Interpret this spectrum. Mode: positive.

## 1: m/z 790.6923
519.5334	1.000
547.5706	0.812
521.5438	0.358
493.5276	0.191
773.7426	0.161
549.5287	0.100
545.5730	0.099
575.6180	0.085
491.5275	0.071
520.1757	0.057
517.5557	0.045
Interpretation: Ion formula C49H92NO6+; adduct and structure open. A better scan would help confirm this. Retention time: 1594 s.

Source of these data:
Organism: Homo sapiens
Mass spectrometer: LTQ Orbitrap Velos
Run details: dose: 30 uM; method: positive ion mode lipidomics, LC-MS/MS; material: cultured cells (lipid extract); time: 72 h; strain: Huh7 cell line
Project: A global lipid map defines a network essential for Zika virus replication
